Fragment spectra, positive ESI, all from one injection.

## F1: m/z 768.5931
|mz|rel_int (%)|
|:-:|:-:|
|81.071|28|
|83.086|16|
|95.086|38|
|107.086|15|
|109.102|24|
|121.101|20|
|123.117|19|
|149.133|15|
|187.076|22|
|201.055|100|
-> Likely formula C51H74O4 ([M+NH4]+, ion C51H78NO4+). Elutes at 24.9 min.
Peaks:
  m/z 201.055 C12H9O3+
  m/z 187.076 C12H11O2+
  m/z 149.133 C11H17+
  m/z 123.117 C9H15+
  m/z 121.101 C9H13+
  m/z 109.102 C8H13+
  m/z 107.086 C8H11+
  m/z 95.086 C7H11+
  m/z 83.086 C6H11+
  m/z 81.071 C6H9+

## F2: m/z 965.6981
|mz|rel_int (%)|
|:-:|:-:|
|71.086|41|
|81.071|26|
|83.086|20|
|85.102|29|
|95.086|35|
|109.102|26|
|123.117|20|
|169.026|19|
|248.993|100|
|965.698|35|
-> Small ions: 123.117 C9H15+, 109.102 C8H13+, 95.086 C7H11+, 85.102 C6H13+, 83.086 C6H11+, 81.071 C6H9+. Elutes at 25.2 min.

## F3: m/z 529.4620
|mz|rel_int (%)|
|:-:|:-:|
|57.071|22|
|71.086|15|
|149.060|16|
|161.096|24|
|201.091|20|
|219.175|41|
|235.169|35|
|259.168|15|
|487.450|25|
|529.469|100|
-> Small ions: 71.086 C5H11+, 57.071 C4H9+. Elutes at 25.0 min.

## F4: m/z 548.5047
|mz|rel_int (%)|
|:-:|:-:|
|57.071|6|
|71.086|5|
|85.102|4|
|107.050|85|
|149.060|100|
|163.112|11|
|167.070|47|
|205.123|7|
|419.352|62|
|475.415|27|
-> [M+NH4]+ of C35H62O3; probably Irganox 1076, CCCCCCCCCCCCCCCCCCOC(=O)CCc1cc(C(C)(C)C)c(O)c(C(C)(C)C)c1 or a near isomer. Likely class: Fatty Acyls. Elutes at 24.9 min.
Ranked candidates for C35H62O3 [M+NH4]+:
  Irganox 1076, CCCCCCCCCCCCCCCCCCOC(=O)CCc1cc(C(C)(C)C)c(O)c(C(C)(C)C)c1: 0.73
  octadecyl 3-(2,3-ditert-butyl-4-hydroxyphenyl)propanoate, CCCCCCCCCCCCCCCCCCOC(=O)CCc1ccc(O)c(C(C)(C)C)c1C(C)(C)C: 0.05
  something else: 0.22
Peaks:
  m/z 205.123 C13H17O2+
  m/z 167.070 C9H11O3+
  m/z 163.112 C11H15O+
  m/z 149.060 C9H9O2+
  m/z 107.050 C7H7O+
  m/z 85.102 C6H13+
  m/z 71.086 C5H11+
  m/z 57.071 C4H9+

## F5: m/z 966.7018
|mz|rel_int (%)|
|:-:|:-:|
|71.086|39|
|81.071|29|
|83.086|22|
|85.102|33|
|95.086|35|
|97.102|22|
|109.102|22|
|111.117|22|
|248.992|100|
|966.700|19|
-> Small ions: 111.117 C8H15+, 109.102 C8H13+, 97.102 C7H13+, 95.086 C7H11+, 85.102 C6H13+, 83.086 C6H11+, 81.071 C6H9+, 71.086 C5H11+. Elutes at 25.0 min.

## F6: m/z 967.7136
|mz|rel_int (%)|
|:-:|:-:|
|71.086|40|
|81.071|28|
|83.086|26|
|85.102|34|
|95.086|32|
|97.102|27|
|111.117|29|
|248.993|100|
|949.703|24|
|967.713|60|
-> Small ions: 111.117 C8H15+, 97.102 C7H13+, 95.086 C7H11+, 85.102 C6H13+, 83.086 C6H11+, 81.071 C6H9+, 71.086 C5H11+. Elutes at 24.9 min.

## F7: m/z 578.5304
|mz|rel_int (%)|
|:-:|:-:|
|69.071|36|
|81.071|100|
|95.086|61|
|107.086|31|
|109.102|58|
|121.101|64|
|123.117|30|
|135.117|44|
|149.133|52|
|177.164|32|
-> Ion formula probably C40H68NO+. Elutes at 25.0 min.
Peaks:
  m/z 149.133 C11H17+
  m/z 135.117 C10H15+
  m/z 123.117 C9H15+
  m/z 121.101 C9H13+
  m/z 109.102 C8H13+
  m/z 107.086 C8H11+
  m/z 95.086 C7H11+
  m/z 81.071 C6H9+
  m/z 69.071 C5H9+

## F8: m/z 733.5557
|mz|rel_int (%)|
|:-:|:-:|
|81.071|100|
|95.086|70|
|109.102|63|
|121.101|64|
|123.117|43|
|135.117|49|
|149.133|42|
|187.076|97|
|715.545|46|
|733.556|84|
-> Ion formula probably C51H73O3+. Elutes at 25.2 min.
Peaks:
  m/z 733.556 C51H73O3+ precursor
  m/z 187.076 C12H11O2+
  m/z 149.133 C11H17+
  m/z 135.117 C10H15+
  m/z 123.117 C9H15+
  m/z 121.101 C9H13+
  m/z 109.102 C8H13+
  m/z 95.086 C7H11+
  m/z 81.071 C6H9+

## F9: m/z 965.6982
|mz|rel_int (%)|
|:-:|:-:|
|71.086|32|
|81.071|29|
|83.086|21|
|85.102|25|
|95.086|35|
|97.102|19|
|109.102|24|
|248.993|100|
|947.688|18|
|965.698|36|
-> Small ions: 109.102 C8H13+, 97.102 C7H13+, 95.086 C7H11+, 85.102 C6H13+, 83.086 C6H11+, 81.071 C6H9+, 71.086 C5H11+. Elutes at 24.9 min.

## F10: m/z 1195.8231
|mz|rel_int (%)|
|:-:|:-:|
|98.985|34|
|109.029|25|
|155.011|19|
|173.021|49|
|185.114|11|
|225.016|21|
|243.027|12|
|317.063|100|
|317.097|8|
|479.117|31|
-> Small ions: 109.029 C6H5O2+. Elutes at 25.1 min.

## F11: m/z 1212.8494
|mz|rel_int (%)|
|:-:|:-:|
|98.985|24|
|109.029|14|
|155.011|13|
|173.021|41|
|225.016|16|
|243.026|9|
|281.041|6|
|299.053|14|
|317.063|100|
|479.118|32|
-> Small ions: 109.029 C6H5O2+. Elutes at 25.0 min.

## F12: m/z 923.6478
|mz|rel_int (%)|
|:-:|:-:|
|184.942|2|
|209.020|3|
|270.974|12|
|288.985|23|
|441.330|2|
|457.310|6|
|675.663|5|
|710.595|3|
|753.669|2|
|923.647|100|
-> Ion formula C47H98NaO11P2+; adduct and structure open. Elutes at 25.1 min.

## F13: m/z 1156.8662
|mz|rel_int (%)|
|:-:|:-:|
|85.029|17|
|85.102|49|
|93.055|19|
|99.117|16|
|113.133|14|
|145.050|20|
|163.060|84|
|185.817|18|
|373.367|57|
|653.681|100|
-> Likely formula C61H118O18 ([M+NH4]+, ion C61H122NO18+). Elutes at 25.1 min.
Ranked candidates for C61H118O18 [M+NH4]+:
  CC(C)CCCC(C)CCCC(C)CCCC(C)CCOCC(COC1OC(CO)C(OC2OC(CO)C(OC3OC(CO)C(O)C(O)C3O)C(O)C2O)C(O)C1O)OCCC(C)CCCC(C)CCCC(C)CCCC(C)C: 0.07
  CC(C)CCCC(C)CCCC(C)CCCC(C)CCOCC(COC1OC(CO)C(O)C(O)C1OC1OC(COC2OC(CO)C(O)C(O)C2O)C(O)C(O)C1O)OCCC(C)CCCC(C)CCCC(C)CCCC(C)C: 0.07
  CC(C)CCCC(C)CCCC(C)CCCC(C)CCOCC(COC1OC(COC2OC(COC3OC(CO)C(O)C(O)C3O)C(O)C(O)C2O)C(O)C(O)C1O)OCCC(C)CCCC(C)CCCC(C)CCCC(C)C: 0.07
  CC(C)CCCC(C)CCCC(C)CCCC(C)CCOCC(COCCC(C)CCCC(C)CCCC(C)CCCC(C)C)OC1OC(CO)C(OC2OC(CO)C(OC3OC(CO)C(O)C(O)C3O)C(O)C2O)C(O)C1O: 0.04
  CC(C)CCCC(C)CCCC(C)CCCC(C)CCOCC(COCCC(C)CCCC(C)CCCC(C)CCCC(C)C)OC1OC(CO)C(OC2OC(CO)C(O)(C3OC(CO)C(O)C(O)C3O)C(O)C2O)C(O)C1O: 0.04
  something else: 0.71
Peaks:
  m/z 163.060 C6H11O5+
  m/z 145.050 C6H9O4+
  m/z 113.133 C8H17+
  m/z 99.117 C7H15+
  m/z 93.055 C3H9O3+
  m/z 85.102 C6H13+
  m/z 85.029 C4H5O2+

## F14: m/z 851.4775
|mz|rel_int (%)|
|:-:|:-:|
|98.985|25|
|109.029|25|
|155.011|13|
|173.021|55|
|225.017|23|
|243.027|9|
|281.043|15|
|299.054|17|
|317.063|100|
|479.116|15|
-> Small ions: 109.029 C6H5O2+. Elutes at 25.0 min.

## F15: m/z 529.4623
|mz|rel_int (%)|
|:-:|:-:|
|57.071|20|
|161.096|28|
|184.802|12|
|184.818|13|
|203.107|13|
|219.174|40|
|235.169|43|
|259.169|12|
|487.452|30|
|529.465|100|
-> Ion formula probably C35H61O3+. Elutes at 25.1 min.
Peaks:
  m/z 529.465 C35H61O3+ precursor
  m/z 235.169 C15H23O2+
  m/z 219.174 C15H23O+
  m/z 203.107 C13H15O2+
  m/z 161.096 C11H13O+
  m/z 57.071 C4H9+

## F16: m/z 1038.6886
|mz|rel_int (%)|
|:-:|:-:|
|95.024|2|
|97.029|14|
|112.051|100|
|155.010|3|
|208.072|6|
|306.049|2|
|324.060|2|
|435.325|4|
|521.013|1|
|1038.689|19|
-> [M+H]+ of C52H101N3O13P2; a weak lead is CDP-2,3-bis-O-(phytanyl)-glycerol, CC(C)CCCC(C)CCCC(C)CCCC(C)CCOCC(COP(=O)(O)OP(=O)(O)OCC1OC(n2ccc(N)nc2=O)C(O)C1O)OCCC(C)CCCC(C)CCCC(C)CCCC(C)C or something close to it. Elutes at 25.0 min.
Ranked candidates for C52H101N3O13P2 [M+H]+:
  CDP-2,3-bis-O-(phytanyl)-glycerol, CC(C)CCCC(C)CCCC(C)CCCC(C)CCOCC(COP(=O)(O)OP(=O)(O)OCC1OC(n2ccc(N)nc2=O)C(O)C1O)OCCC(C)CCCC(C)CCCC(C)CCCC(C)C: 0.30
  something else: 0.70
Peaks:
  m/z 1038.689 C52H102N3O13P2+ precursor
  m/z 208.072 C9H10N3O3+
  m/z 112.051 C4H6N3O+
  m/z 97.029 C5H5O2+

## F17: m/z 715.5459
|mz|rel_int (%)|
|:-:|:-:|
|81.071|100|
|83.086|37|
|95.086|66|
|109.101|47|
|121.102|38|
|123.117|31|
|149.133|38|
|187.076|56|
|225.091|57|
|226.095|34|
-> Ion formula probably C51H71O2+. Elutes at 24.9 min.
Peaks:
  m/z 225.091 C15H13O2+
  m/z 187.076 C12H11O2+
  m/z 149.133 C11H17+
  m/z 123.117 C9H15+
  m/z 121.102 C9H13+
  m/z 109.101 C8H13+
  m/z 95.086 C7H11+
  m/z 83.086 C6H11+
  m/z 81.071 C6H9+

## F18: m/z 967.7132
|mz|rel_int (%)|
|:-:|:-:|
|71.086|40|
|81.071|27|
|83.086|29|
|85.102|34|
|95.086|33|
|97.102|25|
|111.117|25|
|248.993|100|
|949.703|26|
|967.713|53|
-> Small ions: 111.117 C8H15+, 97.102 C7H13+, 95.086 C7H11+, 85.102 C6H13+, 83.086 C6H11+, 81.071 C6H9+. Elutes at 25.0 min.

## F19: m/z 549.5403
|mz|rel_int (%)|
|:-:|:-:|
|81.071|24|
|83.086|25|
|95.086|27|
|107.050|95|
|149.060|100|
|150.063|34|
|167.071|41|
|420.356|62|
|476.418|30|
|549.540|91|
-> Small ions: 107.050 C7H7O+, 95.086 C7H11+, 83.086 C6H11+, 81.071 C6H9+. Elutes at 25.2 min.

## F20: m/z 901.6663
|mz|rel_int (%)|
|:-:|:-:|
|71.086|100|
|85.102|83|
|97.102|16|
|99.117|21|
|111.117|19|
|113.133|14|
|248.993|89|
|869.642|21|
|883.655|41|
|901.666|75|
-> [M+H]+ of C47H98O11P2; a weak lead is PGP-Me, COP(=O)(O)OCC(O)COP(=O)(O)OCC(COCCC(C)CCCC(C)CCCC(C)CCCC(C)C)OCCC(C)CCCC(C)CCCC(C)CCCC(C)C or something close to it. Elutes at 24.9 min.
Ranked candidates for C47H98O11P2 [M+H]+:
  PGP-Me, COP(=O)(O)OCC(O)COP(=O)(O)OCC(COCCC(C)CCCC(C)CCCC(C)CCCC(C)C)OCCC(C)CCCC(C)CCCC(C)CCCC(C)C: 0.54
  something else: 0.46
Peaks:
  m/z 901.666 C47H99O11P2+ precursor
  m/z 869.642 C46H95O10P2+ (CH4O lost)
  m/z 113.133 C8H17+
  m/z 111.117 C8H15+
  m/z 99.117 C7H15+
  m/z 97.102 C7H13+
  m/z 85.102 C6H13+
  m/z 71.086 C5H11+

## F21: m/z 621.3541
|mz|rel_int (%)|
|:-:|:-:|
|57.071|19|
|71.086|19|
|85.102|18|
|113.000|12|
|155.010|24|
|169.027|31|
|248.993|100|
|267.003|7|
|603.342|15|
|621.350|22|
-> Likely formula C27H58O11P2 ([M+H]+, ion C27H59O11P2+). Elutes at 25.0 min.
Peaks:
  m/z 621.350 C27H59O11P2+ precursor
  m/z 169.027 C4H10O5P+
  m/z 155.010 C3H8O5P+
  m/z 113.000 CH6O4P+
  m/z 85.102 C6H13+
  m/z 71.086 C5H11+
  m/z 57.071 C4H9+

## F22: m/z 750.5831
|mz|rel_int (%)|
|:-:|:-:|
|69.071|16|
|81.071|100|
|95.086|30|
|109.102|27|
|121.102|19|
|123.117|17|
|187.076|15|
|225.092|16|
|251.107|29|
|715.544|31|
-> Likely formula C51H72O3 ([M+NH4]+, ion C51H76NO3+). Likely class: Prenol lipids. Elutes at 25.0 min.
Peaks:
  m/z 251.107 C17H15O2+
  m/z 225.092 C15H13O2+
  m/z 187.076 C12H11O2+
  m/z 123.117 C9H15+
  m/z 121.102 C9H13+
  m/z 109.102 C8H13+
  m/z 95.086 C7H11+
  m/z 81.071 C6H9+
  m/z 69.071 C5H9+

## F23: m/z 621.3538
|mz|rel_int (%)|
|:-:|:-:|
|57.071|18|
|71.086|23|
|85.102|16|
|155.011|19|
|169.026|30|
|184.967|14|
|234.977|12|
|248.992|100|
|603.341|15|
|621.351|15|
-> Likely formula C27H58O11P2 ([M+H]+, ion C27H59O11P2+). Elutes at 25.2 min.

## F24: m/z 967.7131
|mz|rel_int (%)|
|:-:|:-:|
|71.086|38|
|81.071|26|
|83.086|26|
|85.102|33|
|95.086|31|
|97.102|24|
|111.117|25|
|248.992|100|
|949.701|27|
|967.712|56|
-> Small ions: 111.117 C8H15+, 97.102 C7H13+, 95.086 C7H11+, 85.102 C6H13+, 83.086 C6H11+, 81.071 C6H9+, 71.086 C5H11+. Elutes at 25.2 min.

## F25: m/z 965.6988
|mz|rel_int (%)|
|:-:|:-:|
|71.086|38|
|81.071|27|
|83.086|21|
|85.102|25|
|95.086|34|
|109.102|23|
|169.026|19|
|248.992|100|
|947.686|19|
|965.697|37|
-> Small ions: 109.102 C8H13+, 95.086 C7H11+, 85.102 C6H13+, 83.086 C6H11+, 81.071 C6H9+. Elutes at 25.1 min.

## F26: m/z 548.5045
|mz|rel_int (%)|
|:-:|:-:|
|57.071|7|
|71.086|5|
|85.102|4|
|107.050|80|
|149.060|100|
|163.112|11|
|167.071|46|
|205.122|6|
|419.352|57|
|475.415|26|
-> [M+NH4]+ of C35H62O3; probably Irganox 1076, CCCCCCCCCCCCCCCCCCOC(=O)CCc1cc(C(C)(C)C)c(O)c(C(C)(C)C)c1 or a near isomer. Likely class: Fatty Acyls. Elutes at 25.0 min.
Ranked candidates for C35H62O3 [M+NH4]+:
  Irganox 1076, CCCCCCCCCCCCCCCCCCOC(=O)CCc1cc(C(C)(C)C)c(O)c(C(C)(C)C)c1: 0.73
  octadecyl 3-(2,3-ditert-butyl-4-hydroxyphenyl)propanoate, CCCCCCCCCCCCCCCCCCOC(=O)CCc1ccc(O)c(C(C)(C)C)c1C(C)(C)C: 0.05
  something else: 0.22
Peaks:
  m/z 205.122 C13H17O2+
  m/z 167.071 C9H11O3+
  m/z 163.112 C11H15O+
  m/z 149.060 C9H9O2+
  m/z 107.050 C7H7O+
  m/z 71.086 C5H11+
  m/z 57.071 C4H9+

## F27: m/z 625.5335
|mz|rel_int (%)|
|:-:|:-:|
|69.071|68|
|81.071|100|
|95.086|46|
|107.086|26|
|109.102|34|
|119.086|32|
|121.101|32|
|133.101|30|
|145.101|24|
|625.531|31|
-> Ion formula probably C45H69O+. Elutes at 24.9 min.
Peaks:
  m/z 625.531 C45H69O+ precursor
  m/z 145.101 C11H13+
  m/z 133.101 C10H13+
  m/z 121.101 C9H13+
  m/z 119.086 C9H11+
  m/z 109.102 C8H13+
  m/z 107.086 C8H11+
  m/z 95.086 C7H11+
  m/z 81.071 C6H9+
  m/z 69.071 C5H9+

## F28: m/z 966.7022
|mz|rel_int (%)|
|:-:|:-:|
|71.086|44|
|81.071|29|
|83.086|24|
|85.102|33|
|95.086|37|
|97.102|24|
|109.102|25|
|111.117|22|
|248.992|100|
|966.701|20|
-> Small ions: 111.117 C8H15+, 109.102 C8H13+, 97.102 C7H13+, 95.086 C7H11+, 85.102 C6H13+, 83.086 C6H11+, 81.071 C6H9+. Elutes at 25.1 min.

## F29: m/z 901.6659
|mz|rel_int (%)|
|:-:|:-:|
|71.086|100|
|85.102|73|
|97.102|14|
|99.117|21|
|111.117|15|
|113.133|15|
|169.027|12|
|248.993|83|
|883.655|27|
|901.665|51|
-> [M+H]+ of C47H98O11P2; a weak lead is PGP-Me, COP(=O)(O)OCC(O)COP(=O)(O)OCC(COCCC(C)CCCC(C)CCCC(C)CCCC(C)C)OCCC(C)CCCC(C)CCCC(C)CCCC(C)C or something close to it. Elutes at 25.2 min.
Ranked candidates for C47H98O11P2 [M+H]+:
  PGP-Me, COP(=O)(O)OCC(O)COP(=O)(O)OCC(COCCC(C)CCCC(C)CCCC(C)CCCC(C)C)OCCC(C)CCCC(C)CCCC(C)CCCC(C)C: 0.54
  something else: 0.46
Peaks:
  m/z 901.665 C47H99O11P2+ precursor
  m/z 169.027 C4H10O5P+
  m/z 113.133 C8H17+
  m/z 111.117 C8H15+
  m/z 99.117 C7H15+
  m/z 97.102 C7H13+
  m/z 85.102 C6H13+
  m/z 71.086 C5H11+

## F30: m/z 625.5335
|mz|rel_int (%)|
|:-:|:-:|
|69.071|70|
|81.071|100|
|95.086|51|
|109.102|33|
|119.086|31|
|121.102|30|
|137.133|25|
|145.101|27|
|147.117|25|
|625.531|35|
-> Ion formula probably C45H69O+. Elutes at 25.0 min.
Peaks:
  m/z 625.531 C45H69O+ precursor
  m/z 147.117 C11H15+
  m/z 145.101 C11H13+
  m/z 137.133 C10H17+
  m/z 121.102 C9H13+
  m/z 119.086 C9H11+
  m/z 109.102 C8H13+
  m/z 95.086 C7H11+
  m/z 81.071 C6H9+
  m/z 69.071 C5H9+

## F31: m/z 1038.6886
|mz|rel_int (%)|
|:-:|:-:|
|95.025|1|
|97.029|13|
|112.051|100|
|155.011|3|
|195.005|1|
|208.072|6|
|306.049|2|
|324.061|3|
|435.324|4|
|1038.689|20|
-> [M+H]+ of C52H101N3O13P2; a weak lead is CDP-2,3-bis-O-(phytanyl)-glycerol, CC(C)CCCC(C)CCCC(C)CCCC(C)CCOCC(COP(=O)(O)OP(=O)(O)OCC1OC(n2ccc(N)nc2=O)C(O)C1O)OCCC(C)CCCC(C)CCCC(C)CCCC(C)C or something close to it. Elutes at 25.1 min.
Ranked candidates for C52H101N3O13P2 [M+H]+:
  CDP-2,3-bis-O-(phytanyl)-glycerol, CC(C)CCCC(C)CCCC(C)CCCC(C)CCOCC(COP(=O)(O)OP(=O)(O)OCC1OC(n2ccc(N)nc2=O)C(O)C1O)OCCC(C)CCCC(C)CCCC(C)CCCC(C)C: 0.30
  something else: 0.70
Peaks:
  m/z 1038.689 C52H102N3O13P2+ precursor
  m/z 112.051 C4H6N3O+
  m/z 97.029 C5H5O2+

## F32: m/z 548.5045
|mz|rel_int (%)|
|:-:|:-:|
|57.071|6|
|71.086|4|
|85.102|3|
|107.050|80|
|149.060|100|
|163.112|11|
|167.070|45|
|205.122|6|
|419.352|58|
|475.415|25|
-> [M+NH4]+ of C35H62O3; probably Irganox 1076, CCCCCCCCCCCCCCCCCCOC(=O)CCc1cc(C(C)(C)C)c(O)c(C(C)(C)C)c1 or a near isomer. Likely class: Fatty Acyls. Elutes at 25.1 min.
Ranked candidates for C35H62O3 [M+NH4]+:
  Irganox 1076, CCCCCCCCCCCCCCCCCCOC(=O)CCc1cc(C(C)(C)C)c(O)c(C(C)(C)C)c1: 0.73
  octadecyl 3-(2,3-ditert-butyl-4-hydroxyphenyl)propanoate, CCCCCCCCCCCCCCCCCCOC(=O)CCc1ccc(O)c(C(C)(C)C)c1C(C)(C)C: 0.05
  something else: 0.22
Peaks:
  m/z 205.122 C13H17O2+
  m/z 167.070 C9H11O3+
  m/z 163.112 C11H15O+
  m/z 149.060 C9H9O2+
  m/z 107.050 C7H7O+
  m/z 57.071 C4H9+

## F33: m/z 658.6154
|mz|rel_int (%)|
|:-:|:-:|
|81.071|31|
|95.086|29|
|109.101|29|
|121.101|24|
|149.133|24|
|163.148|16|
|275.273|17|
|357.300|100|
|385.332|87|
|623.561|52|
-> Small ions: 149.133 C11H17+, 121.101 C9H13+, 109.101 C8H13+, 95.086 C7H11+, 81.071 C6H9+. Elutes at 24.9 min.

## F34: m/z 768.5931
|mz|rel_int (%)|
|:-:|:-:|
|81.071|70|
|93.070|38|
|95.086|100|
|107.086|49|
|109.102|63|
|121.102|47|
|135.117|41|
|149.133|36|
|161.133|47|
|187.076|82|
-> Likely formula C51H74O4 ([M+NH4]+, ion C51H78NO4+). Elutes at 25.0 min.
Peaks:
  m/z 187.076 C12H11O2+
  m/z 161.133 C12H17+
  m/z 149.133 C11H17+
  m/z 135.117 C10H15+
  m/z 121.102 C9H13+
  m/z 109.102 C8H13+
  m/z 107.086 C8H11+
  m/z 95.086 C7H11+
  m/z 93.070 C7H9+
  m/z 81.071 C6H9+

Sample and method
Organism: Halapricum desulfurican
Instrument: Q Exactive
Strain: HSR12-1
Material: archaeal cells, intact polar lipids
Study: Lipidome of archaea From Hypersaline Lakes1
Keywords: hypersaline lakes, lipids, archaea, sulfur-respiring haloarchaea
Repository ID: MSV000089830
